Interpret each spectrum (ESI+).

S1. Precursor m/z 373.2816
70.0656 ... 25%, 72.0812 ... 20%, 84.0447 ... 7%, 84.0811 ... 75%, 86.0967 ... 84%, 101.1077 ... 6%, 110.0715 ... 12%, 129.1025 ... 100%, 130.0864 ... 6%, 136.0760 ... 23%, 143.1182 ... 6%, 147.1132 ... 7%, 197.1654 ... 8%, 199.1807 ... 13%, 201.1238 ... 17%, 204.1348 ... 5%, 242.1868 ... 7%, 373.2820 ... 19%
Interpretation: [M+H]+ of C18H36N4O4; a weak lead is Lys-Ile-Leu, CCC(C)C(NC(=O)C(N)CCCCN)C(=O)NC(CC(C)C)C(=O)O or something close to it. Class: Polypeptides. (p = 0.52). Eluted at 1.9 min.
Peaks: m/z 70.0656 C4H8N+ | m/z 72.0812 C4H10N+ | m/z 84.0447 C4H6NO+ | m/z 84.0811 C5H10N+ | m/z 86.0967 C5H12N+ | m/z 101.1077 C5H13N2+ | m/z 110.0715 C5H8N3+ | m/z 130.0864 C6H12NO2+ | m/z 136.0760 C8H10NO+ | m/z 143.1182 C7H15N2O+ | m/z 147.1132 C6H15N2O2+ | m/z 197.1654 C11H21N2O+ | m/z 199.1807 C11H23N2O+ | m/z 201.1238 C9H17N2O3+ | m/z 204.1348 C8H18N3O3+ | m/z 242.1868 C12H24N3O2+ | m/z 373.2820 precursor

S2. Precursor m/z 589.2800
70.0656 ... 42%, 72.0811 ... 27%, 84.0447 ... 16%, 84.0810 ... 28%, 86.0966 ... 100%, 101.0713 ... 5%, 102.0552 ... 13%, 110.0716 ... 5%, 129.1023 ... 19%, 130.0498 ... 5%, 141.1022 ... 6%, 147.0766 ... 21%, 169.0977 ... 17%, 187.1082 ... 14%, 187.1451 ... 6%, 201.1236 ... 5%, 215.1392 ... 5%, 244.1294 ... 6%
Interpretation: Low-mass fragments fit 169.0977 C8H13N2O2+, 147.0766 C5H11N2O3+, 110.0716 C5H8N3+, 102.0552 C4H8NO2+, 101.0713 C4H9N2O+, 86.0966 C5H12N+, 84.0810 C5H10N+, 84.0447 C4H6NO+, 72.0811 C4H10N+, 70.0656 C4H8N+. Possible markers: 86.0966 (leucine or isoleucine immonium), 84.0810 (lysine or pipecolate immonium), 84.0447 (glutamate or glutamine fragment). Eluted at 1.9 min.

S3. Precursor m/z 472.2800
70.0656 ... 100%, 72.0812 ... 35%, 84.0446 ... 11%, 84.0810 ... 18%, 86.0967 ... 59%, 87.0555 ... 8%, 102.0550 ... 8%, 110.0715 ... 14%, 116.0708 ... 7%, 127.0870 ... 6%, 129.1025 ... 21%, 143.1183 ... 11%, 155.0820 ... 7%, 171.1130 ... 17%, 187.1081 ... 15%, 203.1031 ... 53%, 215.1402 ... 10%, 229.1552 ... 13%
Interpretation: Low-mass fragments fit 171.1130 C8H15N2O2+, 155.0820 C7H11N2O2+, 143.1183 C7H15N2O+, 127.0870 C6H11N2O+, 116.0708 C5H10NO2+, 110.0715 C5H8N3+, 102.0550 C4H8NO2+, 87.0555 C3H7N2O+, 86.0967 C5H12N+, 84.0810 C5H10N+, 84.0446 C4H6NO+, 72.0812 C4H10N+, 70.0656 C4H8N+. Possible markers: 86.0967 (leucine or isoleucine immonium), 84.0810 (lysine or pipecolate immonium), 70.0656 (proline immonium). Eluted at 2.0 min.

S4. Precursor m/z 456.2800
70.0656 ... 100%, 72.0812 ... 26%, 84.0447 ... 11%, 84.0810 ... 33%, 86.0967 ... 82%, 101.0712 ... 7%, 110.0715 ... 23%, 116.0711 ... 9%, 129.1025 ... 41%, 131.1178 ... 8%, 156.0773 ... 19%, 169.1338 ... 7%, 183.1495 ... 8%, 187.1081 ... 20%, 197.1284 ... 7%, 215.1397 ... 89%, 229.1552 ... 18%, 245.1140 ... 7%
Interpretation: Tentative composition C21H38N5O6+. (p = 0.67). Eluted at 1.9 min.
Peaks: m/z 70.0656 C4H8N+ | m/z 72.0812 C4H10N+ | m/z 84.0447 C4H6NO+ | m/z 84.0810 C5H10N+ | m/z 86.0967 C5H12N+ | m/z 101.0712 C4H9N2O+ | m/z 110.0715 C5H8N3+ | m/z 116.0711 C5H10NO2+ | m/z 131.1178 C6H15N2O+ | m/z 156.0773 C6H10N3O2+ | m/z 169.1338 C9H17N2O+ | m/z 183.1495 C10H19N2O+ | m/z 187.1081 C8H15N2O3+ | m/z 197.1284 C10H17N2O2+ | m/z 215.1397 C10H19N2O3+ | m/z 229.1552 C11H21N2O3+ | m/z 245.1140 C10H17N2O5+

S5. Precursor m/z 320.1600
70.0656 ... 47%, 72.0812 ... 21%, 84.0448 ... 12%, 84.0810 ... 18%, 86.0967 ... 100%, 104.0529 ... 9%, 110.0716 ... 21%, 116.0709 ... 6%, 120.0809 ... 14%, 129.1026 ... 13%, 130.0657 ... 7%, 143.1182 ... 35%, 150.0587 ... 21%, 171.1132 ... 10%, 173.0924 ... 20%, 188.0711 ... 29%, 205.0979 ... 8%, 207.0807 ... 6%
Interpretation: [M+H]+ of C16H21N3O4; a weak lead is Pro-Gly-Phe, O=C(CNC(=O)C1CCCN1)NC(Cc1ccccc1)C(=O)O or something close to it. A better scan would help confirm this. (p = 0.54). Eluted at 1.9 min.
Peaks: m/z 70.0656 C4H8N+ | m/z 72.0812 C4H10N+ | m/z 84.0448 C4H6NO+ | m/z 84.0810 C5H10N+ | m/z 86.0967 C5H12N+ | m/z 110.0716 C5H8N3+ | m/z 116.0709 C5H10NO2+ | m/z 120.0809 C8H10N+ | m/z 130.0657 C9H8N+ | m/z 143.1182 C7H15N2O+ | m/z 171.1132 C8H15N2O2+ | m/z 173.0924 C7H13N2O3+ | m/z 188.0711 C11H10NO2+ | m/z 205.0979 C11H13N2O2+ | m/z 207.0807 C15H11O+
Ranked candidates for C16H21N3O4 [M+H]+: Pro-Gly-Phe, O=C(CNC(=O)C1CCCN1)NC(Cc1ccccc1)C(=O)O (0.54) | other (0.46)

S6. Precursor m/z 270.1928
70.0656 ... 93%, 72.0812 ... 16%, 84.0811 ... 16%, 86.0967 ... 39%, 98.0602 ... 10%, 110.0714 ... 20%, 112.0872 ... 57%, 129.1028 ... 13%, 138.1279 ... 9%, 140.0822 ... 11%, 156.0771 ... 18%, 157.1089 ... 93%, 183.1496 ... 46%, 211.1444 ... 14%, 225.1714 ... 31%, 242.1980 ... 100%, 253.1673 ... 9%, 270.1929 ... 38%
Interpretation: Tentative composition C12H24N5O2+. Class: Carboxylic acids and derivatives. (p = 0.82). Eluted at 1.9 min.
Peaks: m/z 70.0656 C4H8N+ | m/z 72.0812 C4H10N+ | m/z 84.0811 C5H10N+ | m/z 86.0967 C5H12N+ | m/z 98.0602 C5H8NO+ | m/z 110.0714 C5H8N3+ | m/z 112.0872 C5H10N3+ | m/z 138.1279 C9H16N+ | m/z 140.0822 C6H10N3O+ | m/z 156.0771 C6H10N3O2+ | m/z 157.1089 C6H13N4O+ | m/z 183.1496 C10H19N2O+ (C2H5N3O lost) | m/z 211.1444 C11H19N2O2+ (CH5N3 lost) | m/z 225.1714 C11H21N4O+ (CH3NO lost) | m/z 242.1980 C11H24N5O+ (CO lost) | m/z 253.1673 C12H21N4O2+ (NH3 lost) | m/z 270.1929 precursor

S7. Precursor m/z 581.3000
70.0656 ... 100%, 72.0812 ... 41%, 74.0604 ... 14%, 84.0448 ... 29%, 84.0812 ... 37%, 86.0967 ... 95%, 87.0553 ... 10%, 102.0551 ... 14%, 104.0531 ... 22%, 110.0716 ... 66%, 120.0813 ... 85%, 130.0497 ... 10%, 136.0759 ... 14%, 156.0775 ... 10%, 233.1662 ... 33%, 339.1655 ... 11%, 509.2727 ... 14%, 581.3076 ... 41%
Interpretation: Low-mass fragments fit 136.0759 C8H10NO+, 130.0497 C5H8NO3+, 120.0813 C8H10N+, 110.0716 C5H8N3+, 102.0551 C4H8NO2+, 87.0553 C3H7N2O+, 86.0967 C5H12N+, 84.0812 C5H10N+, 84.0448 C4H6NO+, 74.0604 C3H8NO+, 72.0812 C4H10N+, 70.0656 C4H8N+. Possible markers: 120.0813 (phenylalanine immonium), 110.0716 (histidine immonium), 86.0967 (leucine or isoleucine immonium). Eluted at 2.0 min.

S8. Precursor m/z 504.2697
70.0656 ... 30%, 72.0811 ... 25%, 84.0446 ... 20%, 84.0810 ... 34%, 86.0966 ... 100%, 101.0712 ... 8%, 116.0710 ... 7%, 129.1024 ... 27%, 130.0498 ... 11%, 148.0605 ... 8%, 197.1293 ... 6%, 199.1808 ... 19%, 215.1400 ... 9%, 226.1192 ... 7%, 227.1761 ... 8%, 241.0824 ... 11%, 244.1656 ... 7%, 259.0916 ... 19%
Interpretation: Low-mass fragments fit 130.0498 C5H8NO3+, 116.0710 C5H10NO2+, 101.0712 C4H9N2O+, 86.0966 C5H12N+, 84.0810 C5H10N+, 84.0446 C4H6NO+, 72.0811 C4H10N+, 70.0656 C4H8N+. Possible markers: 86.0966 (leucine or isoleucine immonium), 84.0810 (lysine or pipecolate immonium), 84.0446 (glutamate or glutamine fragment). Eluted at 1.8 min.

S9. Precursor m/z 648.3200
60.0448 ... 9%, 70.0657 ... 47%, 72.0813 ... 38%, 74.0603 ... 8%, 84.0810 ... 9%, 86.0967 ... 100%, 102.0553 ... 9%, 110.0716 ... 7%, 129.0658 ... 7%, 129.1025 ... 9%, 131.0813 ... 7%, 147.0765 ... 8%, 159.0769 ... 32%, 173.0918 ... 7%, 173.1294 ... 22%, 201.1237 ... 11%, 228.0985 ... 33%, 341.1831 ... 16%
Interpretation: Low-mass fragments fit 173.0918 C7H13N2O3+, 159.0769 C6H11N2O3+, 147.0765 C5H11N2O3+, 131.0813 C5H11N2O2+, 129.0658 C5H9N2O2+, 110.0716 C5H8N3+, 102.0553 C4H8NO2+, 86.0967 C5H12N+, 84.0810 C5H10N+, 74.0603 C3H8NO+, 72.0813 C4H10N+, 70.0657 C4H8N+, 60.0448 C2H6NO+. Possible markers: 86.0967 (leucine or isoleucine immonium), 70.0657 (proline immonium). Eluted at 2.0 min.

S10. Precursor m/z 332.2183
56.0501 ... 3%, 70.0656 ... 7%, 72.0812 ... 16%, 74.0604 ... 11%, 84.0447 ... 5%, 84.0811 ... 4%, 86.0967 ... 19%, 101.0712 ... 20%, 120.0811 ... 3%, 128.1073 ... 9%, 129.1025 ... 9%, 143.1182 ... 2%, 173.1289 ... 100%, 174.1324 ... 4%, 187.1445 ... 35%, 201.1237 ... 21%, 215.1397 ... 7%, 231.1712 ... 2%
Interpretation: Ion C15H30N3O5+, likely [M+H]+ of C15H29N3O5; structure open. (p = 0.99). Eluted at 1.9 min.
Peaks: m/z 70.0656 C4H8N+ | m/z 72.0812 C4H10N+ | m/z 74.0604 C3H8NO+ | m/z 84.0447 C4H6NO+ | m/z 84.0811 C5H10N+ | m/z 86.0967 C5H12N+ | m/z 101.0712 C4H9N2O+ | m/z 128.1073 C7H14NO+ | m/z 173.1289 C8H17N2O2+ | m/z 187.1445 C9H19N2O2+ | m/z 201.1237 C9H17N2O3+ | m/z 215.1397 C10H19N2O3+
Ranked candidates for C15H29N3O5 [M+H]+: Thr-Val-Leu, CC(C)CC(NC(=O)C(NC(=O)C(N)C(C)O)C(C)C)C(=O)O (0.20) | Thr-Val-Ile, CCC(C)C(NC(=O)C(NC(=O)C(N)C(C)O)C(C)C)C(=O)O (0.14) | other (0.66)

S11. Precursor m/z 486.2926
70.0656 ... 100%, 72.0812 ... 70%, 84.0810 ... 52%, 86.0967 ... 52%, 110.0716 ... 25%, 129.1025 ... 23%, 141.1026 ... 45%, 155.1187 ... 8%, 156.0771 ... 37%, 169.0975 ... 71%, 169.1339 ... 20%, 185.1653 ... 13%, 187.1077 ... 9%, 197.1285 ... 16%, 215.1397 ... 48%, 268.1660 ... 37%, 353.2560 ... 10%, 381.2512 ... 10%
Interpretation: Tentative composition C22H40N5O7+. Class: Polypeptides. (p = 0.69). Eluted at 1.9 min.
Peaks: m/z 70.0656 C4H8N+ | m/z 72.0812 C4H10N+ | m/z 84.0810 C5H10N+ | m/z 86.0967 C5H12N+ | m/z 110.0716 C5H8N3+ | m/z 141.1026 C7H13N2O+ | m/z 155.1187 C8H15N2O+ | m/z 156.0771 C6H10N3O2+ | m/z 169.0975 C8H13N2O2+ | m/z 169.1339 C9H17N2O+ | m/z 185.1653 C10H21N2O+ | m/z 187.1077 C8H15N2O3+ | m/z 197.1285 C10H17N2O2+ | m/z 215.1397 C10H19N2O3+ | m/z 268.1660 C13H22N3O3+ | m/z 353.2560 C18H33N4O3+ | m/z 381.2512 C19H33N4O4+

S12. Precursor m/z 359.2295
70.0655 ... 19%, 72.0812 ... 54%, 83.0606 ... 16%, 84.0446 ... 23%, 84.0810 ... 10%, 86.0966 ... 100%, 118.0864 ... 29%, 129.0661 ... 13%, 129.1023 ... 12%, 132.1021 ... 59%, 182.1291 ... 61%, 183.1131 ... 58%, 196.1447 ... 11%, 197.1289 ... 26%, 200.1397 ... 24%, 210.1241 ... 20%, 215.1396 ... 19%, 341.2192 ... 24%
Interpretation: [M+H]+ of C16H30N4O5; a weak lead is Gln-Val-Leu, CC(C)CC(NC(=O)C(NC(=O)C(N)CCC(N)=O)C(C)C)C(=O)O or something close to it. (p = 0.52). Eluted at 1.9 min.
Peaks: m/z 70.0655 C4H8N+ | m/z 72.0812 C4H10N+ | m/z 83.0606 C4H7N2+ | m/z 84.0446 C4H6NO+ | m/z 84.0810 C5H10N+ | m/z 86.0966 C5H12N+ | m/z 118.0864 C5H12NO2+ | m/z 129.0661 C5H9N2O2+ | m/z 132.1021 C6H14NO2+ | m/z 182.1291 C9H16N3O+ | m/z 183.1131 C9H15N2O2+ | m/z 196.1447 C10H18N3O+ | m/z 197.1289 C10H17N2O2+ | m/z 200.1397 C9H18N3O2+ | m/z 210.1241 C10H16N3O2+ | m/z 215.1396 C10H19N2O3+ | m/z 341.2192 C16H29N4O4+ (H2O lost)
Ranked candidates for C16H30N4O5 [M+H]+: Gln-Val-Leu, CC(C)CC(NC(=O)C(NC(=O)C(N)CCC(N)=O)C(C)C)C(=O)O (0.33) | Gln-Val-Ile, CCC(C)C(NC(=O)C(NC(=O)C(N)CCC(N)=O)C(C)C)C(=O)O (0.12) | other (0.55)

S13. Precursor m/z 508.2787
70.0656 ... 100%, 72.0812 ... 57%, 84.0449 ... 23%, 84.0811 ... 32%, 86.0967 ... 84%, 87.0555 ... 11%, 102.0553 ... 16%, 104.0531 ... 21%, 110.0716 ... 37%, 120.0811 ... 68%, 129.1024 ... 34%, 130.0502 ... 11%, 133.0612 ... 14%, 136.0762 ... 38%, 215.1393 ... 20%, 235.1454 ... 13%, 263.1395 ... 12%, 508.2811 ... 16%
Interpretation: Tentative composition C24H38N5O7+. This ion alone may not settle the call. (p = 0.76). Eluted at 2.0 min.
Peaks: m/z 70.0656 C4H8N+ | m/z 72.0812 C4H10N+ | m/z 84.0449 C4H6NO+ | m/z 84.0811 C5H10N+ | m/z 86.0967 C5H12N+ | m/z 87.0555 C3H7N2O+ | m/z 102.0553 C4H8NO2+ | m/z 110.0716 C5H8N3+ | m/z 120.0811 C8H10N+ | m/z 130.0502 C5H8NO3+ | m/z 133.0612 C4H9N2O3+ | m/z 136.0762 C8H10NO+ | m/z 215.1393 C10H19N2O3+ | m/z 235.1454 C13H19N2O2+ | m/z 263.1395 C14H19N2O3+ | m/z 508.2811 precursor

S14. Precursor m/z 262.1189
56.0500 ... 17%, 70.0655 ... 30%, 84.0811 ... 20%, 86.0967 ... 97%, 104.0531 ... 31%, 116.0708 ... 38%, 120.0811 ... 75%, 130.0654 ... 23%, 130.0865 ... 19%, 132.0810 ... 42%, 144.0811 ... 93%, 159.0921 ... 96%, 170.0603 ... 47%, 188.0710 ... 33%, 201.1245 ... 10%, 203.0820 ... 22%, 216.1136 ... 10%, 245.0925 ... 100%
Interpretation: Likely Trp-gly, NC(Cc1c[nH]c2ccccc12)C(=O)NCC(=O)O or a close isomer (C13H15N3O3, [M+H]+). (p = 0.89). Eluted at 1.9 min.
Peaks: m/z 56.0500 C3H6N+ | m/z 70.0655 C4H8N+ | m/z 84.0811 C5H10N+ | m/z 86.0967 C5H12N+ | m/z 116.0708 C5H10NO2+ | m/z 120.0811 C8H10N+ | m/z 130.0654 C9H8N+ | m/z 130.0865 C6H12NO2+ | m/z 132.0810 C9H10N+ | m/z 144.0811 C10H10N+ | m/z 159.0921 C10H11N2+ | m/z 170.0603 C11H8NO+ (C2H8N2O2 lost) | m/z 188.0710 C11H10NO2+ (C2H6N2O lost) | m/z 203.0820 C11H11N2O2+ (C2H5NO lost) | m/z 216.1136 C12H14N3O+ (CH2O2 lost) | m/z 245.0925 C13H13N2O3+ (NH3 lost)
Ranked candidates for C13H15N3O3 [M+H]+: Trp-gly, NC(Cc1c[nH]c2ccccc12)C(=O)NCC(=O)O (0.38) | other (0.62)

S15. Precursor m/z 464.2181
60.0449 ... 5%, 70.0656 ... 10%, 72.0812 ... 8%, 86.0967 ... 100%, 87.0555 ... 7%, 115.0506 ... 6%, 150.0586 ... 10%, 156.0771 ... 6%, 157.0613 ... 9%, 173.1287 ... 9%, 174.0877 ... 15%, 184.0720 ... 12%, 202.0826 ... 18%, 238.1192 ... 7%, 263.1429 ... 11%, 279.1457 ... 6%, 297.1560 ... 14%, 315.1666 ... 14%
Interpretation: Ion C18H34N5O7S+, likely [M+H]+ of C18H33N5O7S; structure open. Class: Polypeptides. (p = 0.85). Eluted at 1.9 min.
Peaks: m/z 60.0449 C2H6NO+ | m/z 70.0656 C4H8N+ | m/z 72.0812 C4H10N+ | m/z 86.0967 C5H12N+ | m/z 87.0555 C3H7N2O+ | m/z 115.0506 C4H7N2O2+ | m/z 150.0586 C5H12NO2S+ | m/z 156.0771 C6H10N3O2+ | m/z 157.0613 C6H9N2O3+ | m/z 173.1287 C8H17N2O2+ | m/z 174.0877 C6H12N3O3+ | m/z 184.0720 C7H10N3O3+ | m/z 202.0826 C7H12N3O4+ | m/z 238.1192 C11H16N3O3+ | m/z 263.1429 C11H23N2O3S+ | m/z 279.1457 C13H19N4O3+ | m/z 297.1560 C13H21N4O4+ | m/z 315.1666 C13H23N4O5+
Ranked candidates for C18H33N5O7S [M+H]+: CCC(C)C(NC(=O)C(CO)NC(=O)C(N)CC(N)=O)C(=O)NC(CCSC)C(=O)O (in silico) (0.10) | CSCCC(NC(=O)C(CC(C)C)NC(=O)C(CO)NC(=O)C(N)CC(N)=O)C(=O)O (in silico) (0.06) | other (0.84)

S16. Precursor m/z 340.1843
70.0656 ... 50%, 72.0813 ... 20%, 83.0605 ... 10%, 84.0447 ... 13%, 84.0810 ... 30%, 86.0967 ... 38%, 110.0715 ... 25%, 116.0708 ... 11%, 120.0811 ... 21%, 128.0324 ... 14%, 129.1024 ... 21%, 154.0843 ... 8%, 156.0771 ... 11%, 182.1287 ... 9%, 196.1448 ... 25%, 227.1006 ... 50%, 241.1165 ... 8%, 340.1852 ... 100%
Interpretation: Ion C14H27N3NaO5+, likely [M+Na]+ of C14H27N3O5; structure open. (p = 0.74). Eluted at 2.0 min.
Peaks: m/z 70.0656 C4H8N+ | m/z 72.0813 C4H10N+ | m/z 83.0605 C4H7N2+ | m/z 84.0447 C4H6NO+ | m/z 84.0810 C5H10N+ | m/z 86.0967 C5H12N+ | m/z 110.0715 C5H8N3+ | m/z 116.0708 C5H10NO2+ | m/z 120.0811 C8H10N+ | m/z 128.0324 C3H7NNaO3+ | m/z 154.0843 C6H13NNaO2+ | m/z 156.0771 C6H10N3O2+ | m/z 182.1287 C9H16N3O+ | m/z 196.1448 C10H18N3O+ | m/z 227.1006 C8H16N2NaO4+ | m/z 241.1165 C9H18N2NaO4+ (C5H9NO lost) | m/z 340.1852 precursor

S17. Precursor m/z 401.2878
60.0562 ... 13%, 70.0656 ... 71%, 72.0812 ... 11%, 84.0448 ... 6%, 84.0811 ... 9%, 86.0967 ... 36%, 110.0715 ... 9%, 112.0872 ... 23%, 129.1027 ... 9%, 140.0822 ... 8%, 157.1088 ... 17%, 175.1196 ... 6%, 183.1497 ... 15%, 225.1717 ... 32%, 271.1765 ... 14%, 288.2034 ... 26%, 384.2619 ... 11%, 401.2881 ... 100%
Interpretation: [M+H]+ of C18H36N6O4; a weak lead is Arg-Ile-Ile, CCC(C)C(NC(=O)C(NC(=O)C(N)CCCN=C(N)N)C(C)CC)C(=O)O or something close to it. Class: Polypeptides. (p = 0.52). Eluted at 2.0 min.
Peaks: m/z 70.0656 C4H8N+ | m/z 72.0812 C4H10N+ | m/z 84.0448 C4H6NO+ | m/z 84.0811 C5H10N+ | m/z 86.0967 C5H12N+ | m/z 110.0715 C5H8N3+ | m/z 112.0872 C5H10N3+ | m/z 140.0822 C6H10N3O+ | m/z 157.1088 C6H13N4O+ | m/z 175.1196 C6H15N4O2+ | m/z 183.1497 C10H19N2O+ | m/z 225.1717 C11H21N4O+ | m/z 271.1765 C12H23N4O3+ | m/z 288.2034 C12H26N5O3+ | m/z 384.2619 C18H34N5O4+ (NH3 lost) | m/z 401.2881 precursor
Ranked candidates for C18H36N6O4 [M+H]+: Arg-Ile-Ile, CCC(C)C(NC(=O)C(NC(=O)C(N)CCCN=C(N)N)C(C)CC)C(=O)O (0.10) | Arg-Leu-Leu, CC(C)CC(NC(=O)C(CC(C)C)NC(=O)C(N)CCCN=C(N)N)C(=O)O (0.05) | Arg-Leu-Ile, CCC(C)C(NC(=O)C(CC(C)C)NC(=O)C(N)CCCN=C(N)N)C(=O)O (0.04) | other (0.81)

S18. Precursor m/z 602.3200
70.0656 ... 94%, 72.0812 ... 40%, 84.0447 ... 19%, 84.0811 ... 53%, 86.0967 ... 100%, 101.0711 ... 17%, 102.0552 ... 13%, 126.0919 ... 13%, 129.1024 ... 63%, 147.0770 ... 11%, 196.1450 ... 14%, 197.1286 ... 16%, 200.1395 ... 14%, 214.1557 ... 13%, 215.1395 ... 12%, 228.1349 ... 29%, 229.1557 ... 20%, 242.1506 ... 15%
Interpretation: Low-mass fragments fit 147.0770 C5H11N2O3+, 126.0919 C7H12NO+, 102.0552 C4H8NO2+, 101.0711 C4H9N2O+, 86.0967 C5H12N+, 84.0811 C5H10N+, 84.0447 C4H6NO+, 72.0812 C4H10N+, 70.0656 C4H8N+. Possible markers: 86.0967 (leucine or isoleucine immonium), 84.0811 (lysine or pipecolate immonium), 84.0447 (glutamate or glutamine fragment). Eluted at 2.0 min.

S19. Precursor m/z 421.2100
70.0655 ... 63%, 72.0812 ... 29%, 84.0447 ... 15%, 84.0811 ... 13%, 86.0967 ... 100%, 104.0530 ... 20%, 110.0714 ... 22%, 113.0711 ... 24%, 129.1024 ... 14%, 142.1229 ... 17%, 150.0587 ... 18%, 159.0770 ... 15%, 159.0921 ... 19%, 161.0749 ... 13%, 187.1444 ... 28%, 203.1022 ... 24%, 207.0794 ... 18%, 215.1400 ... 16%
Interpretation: Ion C17H33N4O6S+, likely [M+H]+ of C17H32N4O6S; structure open. (p = 0.71). Eluted at 1.8 min.
Peaks: m/z 70.0655 C4H8N+ | m/z 72.0812 C4H10N+ | m/z 84.0447 C4H6NO+ | m/z 84.0811 C5H10N+ | m/z 86.0967 C5H12N+ | m/z 104.0530 C4H10NS+ | m/z 110.0714 C5H8N3+ | m/z 113.0711 C5H9N2O+ | m/z 142.1229 C8H16NO+ | m/z 150.0587 C5H12NO2S+ | m/z 159.0770 C6H11N2O3+ | m/z 159.0921 C10H11N2+ | m/z 161.0749 C6H13N2OS+ | m/z 187.1444 C9H19N2O2+ | m/z 203.1022 C8H15N2O4+ | m/z 215.1400 C10H19N2O3+

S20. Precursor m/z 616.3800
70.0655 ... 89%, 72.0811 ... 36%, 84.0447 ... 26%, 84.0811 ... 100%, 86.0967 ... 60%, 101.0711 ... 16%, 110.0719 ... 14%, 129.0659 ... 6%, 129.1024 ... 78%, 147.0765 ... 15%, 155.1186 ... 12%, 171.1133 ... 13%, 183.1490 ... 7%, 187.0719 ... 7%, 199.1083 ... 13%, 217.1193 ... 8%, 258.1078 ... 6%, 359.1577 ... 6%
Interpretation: Low-mass fragments fit 171.1133 C8H15N2O2+, 155.1186 C8H15N2O+, 147.0765 C5H11N2O3+, 129.0659 C5H9N2O2+, 101.0711 C4H9N2O+, 86.0967 C5H12N+, 84.0811 C5H10N+, 84.0447 C4H6NO+, 72.0811 C4H10N+, 70.0655 C4H8N+. Possible markers: 86.0967 (leucine or isoleucine immonium), 84.0811 (lysine or pipecolate immonium), 84.0447 (glutamate or glutamine fragment). Ranked ion formulas (unconfirmed): C30H54N3O10+ (97% of fragment height). Eluted at 2.0 min.

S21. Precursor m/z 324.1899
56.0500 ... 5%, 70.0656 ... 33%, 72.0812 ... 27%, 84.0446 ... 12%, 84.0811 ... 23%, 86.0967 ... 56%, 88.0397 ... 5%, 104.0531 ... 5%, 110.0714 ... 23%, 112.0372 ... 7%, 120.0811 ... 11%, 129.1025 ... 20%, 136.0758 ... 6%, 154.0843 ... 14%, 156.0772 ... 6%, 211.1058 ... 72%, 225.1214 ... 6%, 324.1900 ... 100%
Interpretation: Ion C14H27N3NaO4+, likely [M+Na]+ of C14H27N3O4; structure open. (p = 0.80). Eluted at 2.0 min.
Peaks: m/z 56.0500 C3H6N+ | m/z 70.0656 C4H8N+ | m/z 72.0812 C4H10N+ | m/z 84.0446 C4H6NO+ | m/z 84.0811 C5H10N+ | m/z 86.0967 C5H12N+ | m/z 88.0397 C3H6NO2+ | m/z 110.0714 C5H8N3+ | m/z 112.0372 C3H7NNaO2+ | m/z 120.0811 C8H10N+ | m/z 136.0758 C8H10NO+ | m/z 154.0843 C6H13NNaO2+ | m/z 156.0772 C6H10N3O2+ | m/z 211.1058 C8H16N2NaO3+ | m/z 225.1214 C9H18N2NaO3+ (C5H9NO lost) | m/z 324.1900 precursor

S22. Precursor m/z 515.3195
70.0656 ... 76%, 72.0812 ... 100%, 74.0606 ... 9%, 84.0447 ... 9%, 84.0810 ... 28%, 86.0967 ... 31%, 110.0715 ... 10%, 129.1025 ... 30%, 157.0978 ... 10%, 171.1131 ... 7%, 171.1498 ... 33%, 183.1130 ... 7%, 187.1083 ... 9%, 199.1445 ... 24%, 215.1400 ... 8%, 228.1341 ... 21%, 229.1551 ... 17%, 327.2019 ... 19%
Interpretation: Ion C23H43N6O7+, likely [M+H]+ of C23H42N6O7; structure open. Class: Carboxylic acids and derivatives. (p = 0.79). Eluted at 1.9 min.
Peaks: m/z 70.0656 C4H8N+ | m/z 72.0812 C4H10N+ | m/z 74.0606 C3H8NO+ | m/z 84.0447 C4H6NO+ | m/z 84.0810 C5H10N+ | m/z 86.0967 C5H12N+ | m/z 110.0715 C5H8N3+ | m/z 157.0978 C7H13N2O2+ | m/z 171.1131 C8H15N2O2+ | m/z 171.1498 C9H19N2O+ | m/z 183.1130 C9H15N2O2+ | m/z 187.1083 C8H15N2O3+ | m/z 199.1445 C10H19N2O2+ | m/z 215.1400 C10H19N2O3+ | m/z 228.1341 C10H18N3O3+ | m/z 229.1551 C11H21N2O3+
Ranked candidates for C23H42N6O7 [M+H]+: CC(NC(=O)C(NC(=O)C(C)NC(=O)CNC(=O)C(NC(=O)C(N)C(C)C)C(C)C)C(C)C)C(=O)O (in silico) (0.13) | other (0.87)

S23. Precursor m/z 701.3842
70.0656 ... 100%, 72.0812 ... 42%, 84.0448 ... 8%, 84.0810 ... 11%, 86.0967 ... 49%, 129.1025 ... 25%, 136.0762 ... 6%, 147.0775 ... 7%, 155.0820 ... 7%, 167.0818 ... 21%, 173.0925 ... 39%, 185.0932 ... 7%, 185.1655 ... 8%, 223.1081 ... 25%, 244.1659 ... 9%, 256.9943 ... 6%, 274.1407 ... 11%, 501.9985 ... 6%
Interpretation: Low-mass fragments fit 173.0925 C7H13N2O3+, 167.0818 C8H11N2O2+, 155.0820 C7H11N2O2+, 136.0762 C8H10NO+, 86.0967 C5H12N+, 84.0810 C5H10N+, 84.0448 C4H6NO+, 72.0812 C4H10N+, 70.0656 C4H8N+. Possible markers: 86.0967 (leucine or isoleucine immonium), 70.0656 (proline immonium). Eluted at 2.0 min.

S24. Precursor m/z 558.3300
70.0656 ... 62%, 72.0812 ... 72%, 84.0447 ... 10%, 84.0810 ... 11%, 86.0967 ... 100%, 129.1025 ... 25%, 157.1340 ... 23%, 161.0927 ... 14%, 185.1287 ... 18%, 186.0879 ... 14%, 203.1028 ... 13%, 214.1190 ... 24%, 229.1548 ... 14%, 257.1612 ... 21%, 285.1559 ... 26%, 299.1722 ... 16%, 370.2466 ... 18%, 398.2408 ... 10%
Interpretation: Low-mass fragments fit 161.0927 C6H13N2O3+, 157.1340 C8H17N2O+, 86.0967 C5H12N+, 84.0810 C5H10N+, 84.0447 C4H6NO+, 72.0812 C4H10N+, 70.0656 C4H8N+. Possible markers: 86.0967 (leucine or isoleucine immonium), 70.0656 (proline immonium). Eluted at 2.0 min.

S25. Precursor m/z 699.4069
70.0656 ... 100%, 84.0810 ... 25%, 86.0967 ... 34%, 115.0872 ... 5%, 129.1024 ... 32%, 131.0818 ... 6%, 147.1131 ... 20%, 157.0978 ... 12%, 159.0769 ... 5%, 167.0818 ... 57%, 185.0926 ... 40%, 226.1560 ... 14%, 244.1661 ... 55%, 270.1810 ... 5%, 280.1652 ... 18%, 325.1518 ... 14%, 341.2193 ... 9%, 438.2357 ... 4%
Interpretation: Tentative composition C31H55N8O10+. (p = 0.72). Eluted at 2.0 min.
Peaks: m/z 70.0656 C4H8N+ | m/z 84.0810 C5H10N+ | m/z 86.0967 C5H12N+ | m/z 115.0872 C5H11N2O+ | m/z 131.0818 C5H11N2O2+ | m/z 147.1131 C6H15N2O2+ | m/z 157.0978 C7H13N2O2+ | m/z 159.0769 C6H11N2O3+ | m/z 167.0818 C8H11N2O2+ | m/z 185.0926 C8H13N2O3+ | m/z 226.1560 C11H20N3O2+ | m/z 244.1661 C11H22N3O3+ | m/z 270.1810 C13H24N3O3+

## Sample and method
Organism or sample type: Mus musculus
Mass spectrometer: Q Exactive
Sample: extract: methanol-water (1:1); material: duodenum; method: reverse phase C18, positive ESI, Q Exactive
Title: ABX 3D Mouse Plates 1-16
